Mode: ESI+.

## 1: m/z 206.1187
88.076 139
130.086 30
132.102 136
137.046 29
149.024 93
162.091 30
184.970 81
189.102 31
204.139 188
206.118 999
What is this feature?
Tentative composition C12H16NO2+. This scan alone may not settle the call. Eluted at 139 s.

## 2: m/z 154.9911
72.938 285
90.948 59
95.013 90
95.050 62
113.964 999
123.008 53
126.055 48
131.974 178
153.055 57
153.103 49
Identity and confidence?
Likely iron adduct ion: FeC4H7N2O+. Estimated probability 0.96. Eluted at 139 s.

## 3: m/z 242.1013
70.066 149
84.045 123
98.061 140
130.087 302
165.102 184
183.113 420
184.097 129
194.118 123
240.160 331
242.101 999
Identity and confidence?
Composition C9H17NNaO5+; not identified further. Another ion of the same compound would help confirm this. Eluted at 140 s.

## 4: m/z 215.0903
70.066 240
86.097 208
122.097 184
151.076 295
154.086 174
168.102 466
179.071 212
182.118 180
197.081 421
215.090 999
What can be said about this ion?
By mass alone: 122.097 C8H12N+, 70.066 C4H8N+. No formula scored well. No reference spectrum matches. Eluted at 140 s.

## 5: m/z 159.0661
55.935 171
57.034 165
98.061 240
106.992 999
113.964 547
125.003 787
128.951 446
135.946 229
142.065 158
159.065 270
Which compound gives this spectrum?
Tentative composition C7H11O4+. This spectrum alone may not be enough to confirm it. Some main peaks are unassigned, so the spectrum may be mixed. Eluted at 141 s.

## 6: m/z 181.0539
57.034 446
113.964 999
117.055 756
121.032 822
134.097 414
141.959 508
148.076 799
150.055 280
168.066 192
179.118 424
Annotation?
Losses from the precursor: C2H4O2 to 121.032. By mass alone: 117.055 C5H9O3+, 57.034 C3H5O+. No formula scored well. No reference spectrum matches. Eluted at 141 s.

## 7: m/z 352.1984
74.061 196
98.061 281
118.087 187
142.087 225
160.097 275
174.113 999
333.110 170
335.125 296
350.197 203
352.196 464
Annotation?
By mass alone: 118.087 C5H12NO2+, 98.061 C5H8NO+, 74.061 C3H8NO+. Candidate ion formulas, none certain: C15H30NO8+, score 0.24. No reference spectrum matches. Eluted at 141 s.

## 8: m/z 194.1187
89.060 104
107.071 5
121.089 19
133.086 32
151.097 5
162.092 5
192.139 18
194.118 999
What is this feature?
Tentative composition C11H16NO2+. Estimated probability 0.57. Eluted at 141 s.
Peak assignments: 194.118: precursor; 162.092: C10H12NO+; 121.089: C8H11N+•

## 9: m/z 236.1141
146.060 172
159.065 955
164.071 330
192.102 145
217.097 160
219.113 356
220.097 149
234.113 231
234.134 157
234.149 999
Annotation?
Composition C9H18NO6+; not identified further. This scan alone may not settle the call. Eluted at 141 s.

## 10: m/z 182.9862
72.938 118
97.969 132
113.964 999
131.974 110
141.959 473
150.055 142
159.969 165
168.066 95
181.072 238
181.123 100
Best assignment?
Reads as inorganic or metal-containing ion. This scan alone may not settle the call. Estimated probability 0.78. Eluted at 142 s.

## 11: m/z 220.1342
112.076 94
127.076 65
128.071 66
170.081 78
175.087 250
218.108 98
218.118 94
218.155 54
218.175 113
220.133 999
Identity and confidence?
Composition C13H18NO2+; not identified further. This scan alone may not settle the call. Eluted at 143 s.

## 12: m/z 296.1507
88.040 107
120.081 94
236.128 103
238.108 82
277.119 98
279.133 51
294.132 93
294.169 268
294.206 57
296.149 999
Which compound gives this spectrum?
Losses from the precursor: C2H4O2 to 236.128. By mass alone: 120.081 C8H10N+, 88.040 C3H6NO2+. No formula scored well. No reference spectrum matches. Eluted at 143 s.

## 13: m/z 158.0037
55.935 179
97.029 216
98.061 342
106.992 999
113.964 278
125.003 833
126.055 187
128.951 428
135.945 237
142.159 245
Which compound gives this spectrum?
By mass alone: 97.029 C5H5O2+. No formula scored well. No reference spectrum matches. Eluted at 145 s.

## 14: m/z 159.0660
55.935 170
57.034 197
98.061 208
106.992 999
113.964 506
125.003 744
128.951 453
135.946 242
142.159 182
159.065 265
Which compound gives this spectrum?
Tentative composition C7H11O4+. Another ion of the same compound would help confirm this. Some main peaks are unassigned, so the spectrum may be mixed. Eluted at 146 s.

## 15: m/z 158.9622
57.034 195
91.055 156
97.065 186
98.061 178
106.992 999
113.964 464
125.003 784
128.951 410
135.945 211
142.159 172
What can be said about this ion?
Losses from the precursor: CH2O to 128.951. No formula scored well. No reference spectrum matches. Eluted at 146 s.

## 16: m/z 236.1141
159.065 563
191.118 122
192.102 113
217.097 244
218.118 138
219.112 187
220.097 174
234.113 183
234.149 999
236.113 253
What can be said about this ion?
Composition C9H18NO6+; not identified further. This scan alone may not settle the call. Eluted at 147 s.

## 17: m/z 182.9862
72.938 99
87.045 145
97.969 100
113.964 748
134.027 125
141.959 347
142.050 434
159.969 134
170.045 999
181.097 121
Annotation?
Reads as inorganic or metal-containing ion. This scan alone may not settle the call. Estimated probability 0.78. Eluted at 147 s.

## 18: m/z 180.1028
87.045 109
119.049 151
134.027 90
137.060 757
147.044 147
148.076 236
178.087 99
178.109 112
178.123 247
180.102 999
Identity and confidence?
C10H14NO2+; most likely C10H13NO2 as [M+H]+. No structure assigned. Estimated probability 0.77. Eluted at 148 s.
Peak assignments: 180.102: precursor; 148.076: C9H10NO+; 137.060: C8H9O2+; 119.049: C8H7O+; 87.045: C4H7O2+

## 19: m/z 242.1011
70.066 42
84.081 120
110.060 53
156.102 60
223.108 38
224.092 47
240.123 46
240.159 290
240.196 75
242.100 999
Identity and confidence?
Composition C9H17NNaO5+; not identified further. Another ion of the same compound would help confirm this. Eluted at 149 s.

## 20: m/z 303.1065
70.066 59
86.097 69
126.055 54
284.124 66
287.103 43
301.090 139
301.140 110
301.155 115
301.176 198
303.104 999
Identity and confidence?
By mass alone: 86.097 C5H12N+, 70.066 C4H8N+. No formula scored well. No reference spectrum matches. Eluted at 150 s.

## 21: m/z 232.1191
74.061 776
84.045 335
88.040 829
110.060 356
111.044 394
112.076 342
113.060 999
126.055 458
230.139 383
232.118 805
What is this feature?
C10H18NO5+; most likely C10H17NO5 as [M+H]+. No structure assigned. Class: Carboxylic acids and derivatives. Estimated probability 0.90. Eluted at 150 s.
Peak assignments: 232.118: precursor; 126.055: C6H8NO2+; 113.060: C6H9O2+; 112.076: C6H10NO+; 111.044: C6H7O2+; 110.060: C6H8NO+; 88.040: C3H6NO2+; 84.045: C4H6NO+; 74.061: C3H8NO+

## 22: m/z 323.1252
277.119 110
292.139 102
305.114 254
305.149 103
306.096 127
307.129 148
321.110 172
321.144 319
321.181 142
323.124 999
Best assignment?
Tentative composition C15H19N2O6+. Estimated probability 0.64. Eluted at 151 s.
Peak assignments: 323.124: precursor; 306.096: C15H16NO6+; 305.114: C15H17N2O5+; 277.119: C14H17N2O4+

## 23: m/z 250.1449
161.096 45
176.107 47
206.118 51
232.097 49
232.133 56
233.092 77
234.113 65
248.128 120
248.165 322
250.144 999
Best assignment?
Tentative composition C14H20NO3+. Eluted at 151 s.

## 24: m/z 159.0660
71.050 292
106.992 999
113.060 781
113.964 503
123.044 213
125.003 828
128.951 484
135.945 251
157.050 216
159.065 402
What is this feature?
Tentative composition C7H11O4+. This spectrum alone may not be enough to confirm it. Some main peaks are unassigned, so the spectrum may be mixed. Eluted at 151 s.

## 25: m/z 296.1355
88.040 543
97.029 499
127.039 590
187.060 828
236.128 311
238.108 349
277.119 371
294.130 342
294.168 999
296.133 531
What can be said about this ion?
By mass alone: 97.029 C5H5O2+, 88.040 C3H6NO2+. No formula scored well. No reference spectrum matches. Eluted at 151 s.

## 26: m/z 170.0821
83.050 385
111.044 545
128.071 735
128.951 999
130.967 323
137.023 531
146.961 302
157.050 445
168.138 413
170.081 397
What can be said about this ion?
Composition C8H12NO3+; not identified further. Estimated probability 0.99. Eluted at 152 s.
Peak assignments: 170.081: precursor; 128.071: C6H10NO2+; 111.044: C6H7O2+; 83.050: C5H7O+

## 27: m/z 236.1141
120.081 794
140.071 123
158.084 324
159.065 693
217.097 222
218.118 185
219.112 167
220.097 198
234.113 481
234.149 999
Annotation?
Composition C9H18NO6+; not identified further. This scan alone may not settle the call. Eluted at 153 s.

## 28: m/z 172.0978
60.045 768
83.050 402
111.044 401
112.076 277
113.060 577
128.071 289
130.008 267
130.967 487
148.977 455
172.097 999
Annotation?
C8H14NO3+; most likely C8H13NO3 as [M+H]+. No structure assigned. Estimated probability 0.85. Eluted at 153 s.
Peak assignments: 172.097: precursor; 128.071: C6H10NO2+; 113.060: C6H9O2+; 112.076: C6H10NO+; 111.044: C6H7O2+; 83.050: C5H7O+; 60.045: C2H6NO+

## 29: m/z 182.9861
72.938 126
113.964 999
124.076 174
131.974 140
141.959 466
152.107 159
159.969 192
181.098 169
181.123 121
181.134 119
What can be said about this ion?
Reads as inorganic or metal-containing ion. This scan alone may not settle the call. Estimated probability 0.78. Eluted at 154 s.

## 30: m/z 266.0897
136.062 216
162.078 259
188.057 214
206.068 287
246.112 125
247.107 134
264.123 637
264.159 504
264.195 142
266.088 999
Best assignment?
Tentative composition C10H12N5O4+. Eluted at 154 s.

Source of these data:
Listed for the study as a whole: Synechococcus, environmental samples
MS platform: Q Exactive HF-X
Preparation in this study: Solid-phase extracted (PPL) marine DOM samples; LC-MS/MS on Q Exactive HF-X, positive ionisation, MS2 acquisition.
Method: positive mode, MS2, Q Exactive HF-X
Data set: DOM Interlab-LCMS 2021 - lab 18
Keywords: DOM, Interlab LCMS
